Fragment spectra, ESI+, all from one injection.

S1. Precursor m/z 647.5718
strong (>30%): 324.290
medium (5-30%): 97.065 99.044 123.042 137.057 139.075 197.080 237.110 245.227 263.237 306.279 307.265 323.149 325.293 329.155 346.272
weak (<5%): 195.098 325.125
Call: Ion formula probably C40H75N2O4+. Another ion of the same compound would help confirm this. tR 5.5 min.

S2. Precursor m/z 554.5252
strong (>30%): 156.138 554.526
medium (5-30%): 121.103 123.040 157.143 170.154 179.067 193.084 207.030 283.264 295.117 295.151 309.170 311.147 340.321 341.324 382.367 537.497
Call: Candidate ion formulas, none certain: C33H68N3O3+, score 0.80. The first would be C33H67N3O3 as [M+H]+. If C33H68N3O3+: fragment formulas: 537.497 C33H65N2O3+, 382.367 C24H48NO2+, 193.084 C11H13O3+, 170.154 C10H20NO+, 156.138 C9H18NO+. tR 5.6 min.

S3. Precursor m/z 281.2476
strong (>30%): 81.069 [C6H9+] 91.055 [C7H7+] 95.085 [C7H11+] 105.069 [C8H9+] 109.101 [C8H13+] 119.085 [C9H11+] 121.102 [C9H13+] 133.101 [C10H13+] 147.116 [C11H15+]
medium (5-30%): 69.069 [C5H9+] 79.054 [C6H7+] 83.085 [C6H11+] 93.070 [C7H9+] 107.085 [C8H11+] 123.081 [C8H11O+] 123.116 [C9H15+] 135.118 161.132
Call: Tentatively the lipid FA 18:1;O (C18H34O3, [M+H-H2O]+). (p = 0.55). tR 5.6 min.

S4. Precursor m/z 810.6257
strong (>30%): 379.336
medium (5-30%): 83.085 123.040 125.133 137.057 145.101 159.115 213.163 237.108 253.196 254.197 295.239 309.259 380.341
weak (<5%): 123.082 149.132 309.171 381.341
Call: By mass alone: 145.101 C11H13+, 83.085 C6H11+. tR 5.6 min.

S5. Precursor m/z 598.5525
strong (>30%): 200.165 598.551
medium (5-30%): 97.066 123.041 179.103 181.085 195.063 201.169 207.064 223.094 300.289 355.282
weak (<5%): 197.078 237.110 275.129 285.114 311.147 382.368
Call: Unknown. tR 5.7 min.

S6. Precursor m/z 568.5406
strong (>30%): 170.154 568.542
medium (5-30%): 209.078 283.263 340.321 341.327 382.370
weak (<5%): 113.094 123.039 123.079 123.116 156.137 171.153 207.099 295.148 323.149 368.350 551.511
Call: Candidate ion formulas, none certain: C34H70N3O3+, score 0.62. The first would be C34H69N3O3 as [M+H]+. If C34H70N3O3+: fragment formulas: 368.350 C23H46NO2+, 340.321 C21H42NO2+, 170.154 C10H20NO+, 123.116 C9H15+, 123.079 C8H11O+. tR 5.7 min.

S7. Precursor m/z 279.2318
strong (>30%): 67.054 [C5H7+] 81.070 [C6H9+] 95.085 [C7H11+] 109.101 [C8H13+]
medium (5-30%): 79.054 [C6H7+] 82.072 93.069 [C7H9+] 105.069 [C8H9+] 107.085 [C8H11+] 119.085 [C9H11+] 121.102 [C9H13+] 123.116 [C9H15+] 131.084 133.101 [C10H13+] 135.115 137.131 [C10H17+] 145.100 [C11H13+] 159.117
Call: Probably FA 18:3, C18H30O2, as [M+H]+. (p = 0.82). tR 5.8 min.

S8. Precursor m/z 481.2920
strong (>30%): 355.223 [C21H32NaO3+] 481.291 [C28H42NaO5+ precursor]
medium (5-30%): 122.095 123.041 [C5H8NaO2+] 123.078 [C6H12NaO+] 133.085 137.058 [C6H10NaO2+] 137.096 [C9H13O+] 193.081 209.078 [C9H14NaO4+] 223.093 [C10H16NaO4+] 237.109 [C11H18NaO4+] 262.111 264.122 267.118 293.136 [C14H22NaO5+] 356.229 479.303
Call: Ion C28H42NaO5+, likely [M+Na]+ of C28H42O5; structure open. A better scan would help confirm this. (p = 0.74). tR 6.0 min.
Chance of each structure for C28H42O5 [M+Na]+: 29% Chaxine B, CC(C)C(C)C=CC(C)C1CCC2C(=CC(=O)OC3(C)CCC(O)CC3=O)C(=O)CCC21C | 71% not listed

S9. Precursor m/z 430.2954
strong (>30%): 196.096 [C10H14NO3+] 214.107 [C10H16NO4+] 412.284 [C26H38NO3+ (loss of H2O)]
medium (5-30%): 119.085 [C9H11+] 133.100 145.100 [C11H13+] 147.115 161.131 [C12H17+] 170.117 [C9H16NO2+] 182.118 [C10H16NO2+] 183.119 189.090 [C12H13O2+] 215.110 225.162 340.228 409.311 410.309 413.288
Call: Tentatively CCC(C)c1c(O)c(C(=O)C2C3C(C)CC(C)CC3C=CC2C2(C)OC2C)c(O)n1C (C26H39NO4, [M+H]+). (p = 0.61). tR 6.2 min.
Chance of each structure for C26H39NO4 [M+H]+: 61% CCC(C)c1c(O)c(C(=O)C2C3C(C)CC(C)CC3C=CC2C2(C)OC2C)c(O)n1C | 8% C=C(C(C)O)C1C=CC2CC(C)CC(C)C2C1C(O)=C1C(=O)C(C(C)CC)N(C)C1=O | 7% CC(C)CC1C(=O)C(=C(O)C2C3C(C)CC(C)CC3C=CC2C2(C)OC2C)C(=O)N1C | 24% not listed

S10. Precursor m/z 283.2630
strong (>30%): 69.069 [C5H9+] 79.055 [C6H7+] 81.070 [C6H9+] 83.085 [C6H11+] 93.069 [C7H9+] 95.085 [C7H11+] 97.064 [C6H9O+] 97.100 [C7H13+] 107.086 [C8H11+] 109.101 [C8H13+] 111.079 [C7H11O+] 111.116 [C8H15+] 121.101 [C9H13+] 123.080 [C8H11O+] 135.117 [C10H15+] 149.133 163.145 225.101
Call: Ion C18H35O2+, likely [M+H]+ of C18H34O2; structure open. (p = 0.83). tR 6.3 min.

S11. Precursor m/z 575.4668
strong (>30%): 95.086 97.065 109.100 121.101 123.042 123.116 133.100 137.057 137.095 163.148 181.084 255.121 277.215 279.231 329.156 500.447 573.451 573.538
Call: Ion formula probably C36H63O5+. tR 6.5 min.

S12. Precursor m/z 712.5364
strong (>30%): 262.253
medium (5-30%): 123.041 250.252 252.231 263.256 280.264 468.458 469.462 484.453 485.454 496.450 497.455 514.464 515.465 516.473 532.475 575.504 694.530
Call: Probably HexCer 34:3;O3, C40H73NO9, as [M+H]+. tR 6.9 min.

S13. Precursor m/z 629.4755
strong (>30%): 351.251 [C21H35O4+] 629.475 [C37H66NaO6+ precursor]
medium (5-30%): 123.041 [C5H8NaO2+] 255.120 [C11H20NaO5+] 329.158 352.253
weak (<5%): 123.080 [C8H11O+] 181.083 [C8H14NaO3+] 183.061 195.099 [C9H16NaO3+] 209.077 [C9H14NaO4+] 237.110 253.142 [C14H21O4+] 313.161 [C14H26NaO6+] 325.163 [C17H25O6+] 341.155 597.446 [C36H62NaO5+ (loss of CH4O)] 627.495
Call: Ion formula probably C37H66NaO6+. (p = 0.55). tR 6.9 min.

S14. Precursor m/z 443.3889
strong (>30%): 425.378 [C30H49O+ (loss of H2O)] 426.380
medium (5-30%): 99.043 [C5H7O2+] 122.097 123.042 123.082 123.116 [C9H15+] 137.057 149.131 [C11H17+] 151.114 181.085 183.062 197.078 237.109 253.105 255.121 311.146 427.379
Call: Ion formula probably C30H51O2+. (p = 0.83). tR 6.9 min.

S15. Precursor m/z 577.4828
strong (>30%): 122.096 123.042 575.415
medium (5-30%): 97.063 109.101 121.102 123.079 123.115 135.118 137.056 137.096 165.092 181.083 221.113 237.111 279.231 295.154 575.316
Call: By mass alone: 137.096 C9H13O+. tR 7.0 min.

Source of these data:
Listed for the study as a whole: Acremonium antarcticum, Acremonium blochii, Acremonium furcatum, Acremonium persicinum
Instrument: impact HD
Preparation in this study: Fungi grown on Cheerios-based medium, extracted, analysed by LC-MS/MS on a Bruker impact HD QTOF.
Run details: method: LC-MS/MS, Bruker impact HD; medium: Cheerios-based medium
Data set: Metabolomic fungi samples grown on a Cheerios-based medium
